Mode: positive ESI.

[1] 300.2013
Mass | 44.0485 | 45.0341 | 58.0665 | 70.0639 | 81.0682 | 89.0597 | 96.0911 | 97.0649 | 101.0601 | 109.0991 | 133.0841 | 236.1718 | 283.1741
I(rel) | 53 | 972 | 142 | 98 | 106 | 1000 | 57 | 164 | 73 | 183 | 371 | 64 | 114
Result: Mass differences fit NH3 to 283.1741. [M+NH4]+ of C12H26O7, probably Hexaethylene glycol, OCCOCCOCCOCCOCCOCCO. Confidence 0.88.
Ranked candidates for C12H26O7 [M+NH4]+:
0.88 Hexaethylene glycol, OCCOCCOCCOCCOCCOCCO
0.12 none of these

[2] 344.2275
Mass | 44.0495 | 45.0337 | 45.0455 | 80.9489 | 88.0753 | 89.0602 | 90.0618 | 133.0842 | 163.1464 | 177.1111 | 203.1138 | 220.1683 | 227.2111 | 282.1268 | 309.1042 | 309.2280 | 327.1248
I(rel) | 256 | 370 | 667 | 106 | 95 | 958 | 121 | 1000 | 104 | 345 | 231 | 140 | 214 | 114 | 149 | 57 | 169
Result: By mass alone: 89.0602 C4H9O2+, 88.0753 C4H10NO+, 45.0337 C2H5O+, 44.0495 C2H6N+. Possible markers: 89.0602 (polyethylene glycol unit). No confident formula. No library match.

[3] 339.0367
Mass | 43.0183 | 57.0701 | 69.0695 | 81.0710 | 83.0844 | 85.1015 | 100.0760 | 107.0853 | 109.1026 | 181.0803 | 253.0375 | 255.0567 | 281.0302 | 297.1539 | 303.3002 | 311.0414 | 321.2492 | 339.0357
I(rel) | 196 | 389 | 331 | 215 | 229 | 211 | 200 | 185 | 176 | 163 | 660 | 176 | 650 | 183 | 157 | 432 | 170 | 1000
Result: Mass differences fit CO to 311.0414, C3H2O3 to 253.0375. By mass alone: 100.0760 C5H10NO+, 85.1015 C6H13+, 83.0844 C6H11+, 69.0695 C5H9+, 57.0701 C4H9+. No confident formula. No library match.

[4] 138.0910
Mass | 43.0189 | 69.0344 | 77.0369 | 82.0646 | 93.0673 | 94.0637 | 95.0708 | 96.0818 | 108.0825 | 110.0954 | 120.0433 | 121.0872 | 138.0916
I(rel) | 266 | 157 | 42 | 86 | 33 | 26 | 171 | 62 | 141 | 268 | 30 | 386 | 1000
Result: Mass differences fit CO to 110.0954, C2H2O to 96.0818. Ion formula probably C8H12NO+. This spectrum alone may not be enough to confirm it.

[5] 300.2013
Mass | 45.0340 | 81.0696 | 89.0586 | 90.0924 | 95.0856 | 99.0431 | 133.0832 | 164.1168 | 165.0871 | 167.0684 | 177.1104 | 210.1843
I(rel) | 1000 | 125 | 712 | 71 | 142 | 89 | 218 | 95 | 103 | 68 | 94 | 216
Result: [M+NH4]+ of C12H26O7, probably Hexaethylene glycol, OCCOCCOCCOCCOCCOCCO. Confidence 0.87.
Ranked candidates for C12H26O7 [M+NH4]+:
0.87 Hexaethylene glycol, OCCOCCOCCOCCOCCOCCO
0.13 none of these

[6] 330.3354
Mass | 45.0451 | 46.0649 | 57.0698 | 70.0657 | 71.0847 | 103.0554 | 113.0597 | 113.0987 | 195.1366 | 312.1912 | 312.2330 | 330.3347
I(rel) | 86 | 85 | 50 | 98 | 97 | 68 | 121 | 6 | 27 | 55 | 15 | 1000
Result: Ion formula probably C20H44NO2+.

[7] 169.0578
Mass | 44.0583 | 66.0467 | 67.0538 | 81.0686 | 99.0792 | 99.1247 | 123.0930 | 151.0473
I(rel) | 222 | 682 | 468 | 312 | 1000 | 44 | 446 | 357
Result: Mass differences fit H2O to 151.0473. No confident formula. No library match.

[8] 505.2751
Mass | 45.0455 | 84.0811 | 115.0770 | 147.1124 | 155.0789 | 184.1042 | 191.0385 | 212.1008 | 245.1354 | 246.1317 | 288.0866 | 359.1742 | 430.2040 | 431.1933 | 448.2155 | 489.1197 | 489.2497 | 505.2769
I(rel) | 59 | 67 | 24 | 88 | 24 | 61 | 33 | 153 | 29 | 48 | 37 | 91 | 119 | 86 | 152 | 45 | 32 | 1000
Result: By mass alone: 147.1124 C6H15N2O2+, 84.0811 C5H10N+. Possible markers: 84.0811 (lysine or pipecolate immonium). No confident formula. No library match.

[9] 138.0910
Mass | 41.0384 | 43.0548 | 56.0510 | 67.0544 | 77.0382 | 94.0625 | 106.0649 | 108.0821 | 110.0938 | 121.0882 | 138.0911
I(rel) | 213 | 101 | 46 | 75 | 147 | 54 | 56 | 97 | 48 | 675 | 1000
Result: Likely formula C8H11NO ([M+H]+, ion C8H12NO+). Confidence 0.72.
Ranked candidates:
0.13 1-hydroxy-2,3,6-trimethylpyridin-1-ium, Cc1ccc(C)[n+](O)c1C as [M]+
0.08 1-hydroxy-3,4,5-trimethylpyridin-1-ium, Cc1c[n+](O)cc(C)c1C as [M]+
0.05 1-hydroxy-2,3,4-trimethylpyridin-1-ium, Cc1cc[n+](O)c(C)c1C as [M]+
0.04 2,4,5-trimethyl-1-oxidopyridin-1-ium, Cc1cc(C)[n+]([O-])cc1C as [M+H]+
0.03 2,4,6-Trimethylpyridine 1-oxide, Cc1cc(C)[n+]([O-])c(C)c1 as [M+H]+
0.67 none of these

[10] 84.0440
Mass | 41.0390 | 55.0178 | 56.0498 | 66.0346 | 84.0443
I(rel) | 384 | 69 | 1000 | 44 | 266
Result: Mass differences fit CO to 56.0498, HNCO to 41.0390. Likely formula C4H5NO ([M+H]+, ion C4H6NO+). Confidence 0.78.
Ranked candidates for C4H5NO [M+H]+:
0.07 1H-pyrrol-2-ol, Oc1ccc[nH]1
0.05 3-methylideneazetidin-2-one, C=C1CNC1=O
0.04 allyl isocyanate, C=CCN=C=O
0.84 none of these

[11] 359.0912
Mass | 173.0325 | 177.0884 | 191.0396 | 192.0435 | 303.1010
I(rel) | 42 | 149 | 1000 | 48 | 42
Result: No confident formula. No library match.

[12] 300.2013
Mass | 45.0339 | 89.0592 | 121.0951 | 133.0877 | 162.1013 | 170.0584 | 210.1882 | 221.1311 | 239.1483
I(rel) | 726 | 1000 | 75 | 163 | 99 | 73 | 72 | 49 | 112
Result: [M+NH4]+ of C12H26O7, probably Hexaethylene glycol, OCCOCCOCCOCCOCCOCCO. Confidence 0.89.
Ranked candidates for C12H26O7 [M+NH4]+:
0.89 Hexaethylene glycol, OCCOCCOCCOCCOCCOCCO
0.11 none of these

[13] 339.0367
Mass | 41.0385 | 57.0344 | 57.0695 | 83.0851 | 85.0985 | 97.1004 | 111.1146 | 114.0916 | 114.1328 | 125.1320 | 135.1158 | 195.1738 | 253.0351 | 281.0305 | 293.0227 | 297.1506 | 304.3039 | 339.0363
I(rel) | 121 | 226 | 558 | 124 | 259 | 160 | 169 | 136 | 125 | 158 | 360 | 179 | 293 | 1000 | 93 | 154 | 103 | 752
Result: Mass differences fit C3H2O3 to 253.0351. By mass alone: 125.1320 C9H17+, 114.0916 C6H12NO+, 97.1004 C7H13+, 57.0695 C4H9+, 57.0344 C3H5O+. No confident formula. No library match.

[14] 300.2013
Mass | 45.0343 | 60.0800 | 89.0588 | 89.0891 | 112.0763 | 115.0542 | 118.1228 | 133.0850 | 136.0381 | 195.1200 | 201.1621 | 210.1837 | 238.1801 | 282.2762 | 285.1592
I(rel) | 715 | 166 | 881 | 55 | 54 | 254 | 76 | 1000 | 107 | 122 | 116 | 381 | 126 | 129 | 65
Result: [M+NH4]+ of C12H26O7, probably Hexaethylene glycol, OCCOCCOCCOCCOCCOCCO. Confidence 0.87.
Ranked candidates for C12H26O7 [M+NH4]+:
0.87 Hexaethylene glycol, OCCOCCOCCOCCOCCOCCO
0.13 none of these

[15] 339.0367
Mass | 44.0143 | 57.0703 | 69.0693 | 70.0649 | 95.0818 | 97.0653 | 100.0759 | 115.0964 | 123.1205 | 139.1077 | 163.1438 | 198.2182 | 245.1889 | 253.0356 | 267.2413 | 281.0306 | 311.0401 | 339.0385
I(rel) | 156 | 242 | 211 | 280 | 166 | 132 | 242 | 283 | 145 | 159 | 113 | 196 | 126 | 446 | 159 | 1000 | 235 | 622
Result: Mass differences fit C3H2O3 to 253.0356. By mass alone: 100.0759 C5H10NO+, 97.0653 C6H9O+, 70.0649 C4H8N+, 69.0693 C5H9+, 57.0703 C4H9+. Possible markers: 70.0649 (proline immonium). No confident formula. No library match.

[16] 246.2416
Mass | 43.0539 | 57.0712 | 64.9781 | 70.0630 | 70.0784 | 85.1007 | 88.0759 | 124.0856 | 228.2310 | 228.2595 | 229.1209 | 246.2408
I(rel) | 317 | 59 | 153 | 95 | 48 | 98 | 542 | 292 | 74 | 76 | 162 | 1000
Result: Mass differences fit H2O to 228.2310. By mass alone: 88.0759 C4H10NO+, 85.1007 C6H13+, 43.0539 C3H7+. No confident formula. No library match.

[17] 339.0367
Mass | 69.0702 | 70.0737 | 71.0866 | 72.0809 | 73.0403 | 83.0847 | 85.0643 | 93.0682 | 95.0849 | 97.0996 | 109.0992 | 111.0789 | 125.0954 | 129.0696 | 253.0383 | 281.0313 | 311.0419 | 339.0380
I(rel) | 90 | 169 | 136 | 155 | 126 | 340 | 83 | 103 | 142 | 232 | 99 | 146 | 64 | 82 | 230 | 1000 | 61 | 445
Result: By mass alone: 95.0849 C7H11+, 83.0847 C6H11+, 73.0403 C2H5N2O+, 72.0809 C4H10N+, 69.0702 C5H9+. No confident formula. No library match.

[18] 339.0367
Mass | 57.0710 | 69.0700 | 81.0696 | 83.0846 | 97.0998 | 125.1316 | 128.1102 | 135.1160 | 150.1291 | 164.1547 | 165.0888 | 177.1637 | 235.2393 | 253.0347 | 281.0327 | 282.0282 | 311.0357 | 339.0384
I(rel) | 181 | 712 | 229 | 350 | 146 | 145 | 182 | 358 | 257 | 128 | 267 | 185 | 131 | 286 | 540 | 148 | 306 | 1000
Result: By mass alone: 135.1160 C10H15+, 125.1316 C9H17+, 83.0846 C6H11+, 81.0696 C6H9+, 69.0700 C5H9+. No confident formula. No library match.

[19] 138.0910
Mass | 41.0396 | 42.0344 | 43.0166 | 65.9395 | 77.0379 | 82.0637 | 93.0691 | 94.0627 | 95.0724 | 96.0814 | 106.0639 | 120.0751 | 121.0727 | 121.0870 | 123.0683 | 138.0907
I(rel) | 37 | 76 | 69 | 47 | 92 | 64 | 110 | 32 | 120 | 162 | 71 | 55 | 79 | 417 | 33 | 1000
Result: Mass differences fit CH4O to 106.0639, C2H2O to 96.0814, CH3NO to 93.0691. Likely formula C8H11NO ([M+H]+, ion C8H12NO+).

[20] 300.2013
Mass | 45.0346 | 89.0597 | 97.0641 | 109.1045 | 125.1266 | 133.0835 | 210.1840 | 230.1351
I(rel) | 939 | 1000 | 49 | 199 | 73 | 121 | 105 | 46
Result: [M+NH4]+ of C12H26O7, probably Hexaethylene glycol, OCCOCCOCCOCCOCCOCCO.

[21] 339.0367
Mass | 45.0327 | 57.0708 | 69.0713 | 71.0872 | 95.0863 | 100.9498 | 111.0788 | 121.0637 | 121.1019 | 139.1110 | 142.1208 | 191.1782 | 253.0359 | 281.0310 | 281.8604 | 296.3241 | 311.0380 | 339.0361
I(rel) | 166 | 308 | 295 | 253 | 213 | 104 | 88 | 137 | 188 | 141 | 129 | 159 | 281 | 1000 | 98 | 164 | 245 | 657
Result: Mass differences fit C3H2O3 to 253.0359. By mass alone: 121.1019 C9H13+, 95.0863 C7H11+, 57.0708 C4H9+, 45.0327 C2H5O+. No confident formula. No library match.

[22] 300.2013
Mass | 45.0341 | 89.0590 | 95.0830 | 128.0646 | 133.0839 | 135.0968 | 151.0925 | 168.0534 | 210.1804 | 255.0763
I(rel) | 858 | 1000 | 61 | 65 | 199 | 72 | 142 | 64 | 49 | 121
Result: [M+NH4]+ of C12H26O7, probably Hexaethylene glycol, OCCOCCOCCOCCOCCOCCO. Confidence 0.88.
Ranked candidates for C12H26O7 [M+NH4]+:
0.88 Hexaethylene glycol, OCCOCCOCCOCCOCCOCCO
0.12 none of these

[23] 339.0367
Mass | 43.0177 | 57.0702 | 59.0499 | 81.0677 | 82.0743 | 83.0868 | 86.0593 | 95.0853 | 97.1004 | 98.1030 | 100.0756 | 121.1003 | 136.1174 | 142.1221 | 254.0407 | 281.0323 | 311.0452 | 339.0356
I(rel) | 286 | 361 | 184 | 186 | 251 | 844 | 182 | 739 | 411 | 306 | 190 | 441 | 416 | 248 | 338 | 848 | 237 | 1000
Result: By mass alone: 121.1003 C9H13+, 97.1004 C7H13+, 95.0853 C7H11+, 57.0702 C4H9+, 43.0177 C2H3O+. No confident formula. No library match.

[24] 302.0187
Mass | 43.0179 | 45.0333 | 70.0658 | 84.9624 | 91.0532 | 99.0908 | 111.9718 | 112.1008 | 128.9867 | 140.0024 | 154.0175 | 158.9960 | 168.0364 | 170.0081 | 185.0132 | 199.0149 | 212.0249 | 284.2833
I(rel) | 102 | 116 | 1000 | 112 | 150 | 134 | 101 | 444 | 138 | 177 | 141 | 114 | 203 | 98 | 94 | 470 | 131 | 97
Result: By mass alone: 170.0081 C6H4NO5+, 99.0908 C5H11N2+, 70.0658 C4H8N+, 45.0333 C2H5O+, 43.0179 C2H3O+. Possible markers: 70.0658 (proline immonium). No confident formula. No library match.

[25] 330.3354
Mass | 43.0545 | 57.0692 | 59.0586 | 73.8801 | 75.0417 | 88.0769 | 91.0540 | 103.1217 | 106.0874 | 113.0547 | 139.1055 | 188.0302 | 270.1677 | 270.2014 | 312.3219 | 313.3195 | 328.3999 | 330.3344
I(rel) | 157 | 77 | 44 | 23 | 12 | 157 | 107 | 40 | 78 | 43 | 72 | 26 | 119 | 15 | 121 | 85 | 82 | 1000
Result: Composition C20H44NO2+; not identified further.

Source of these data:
Sample origin: Homo sapiens
Mass spectrometer: 6545 Q-TOF LC/MS
Study: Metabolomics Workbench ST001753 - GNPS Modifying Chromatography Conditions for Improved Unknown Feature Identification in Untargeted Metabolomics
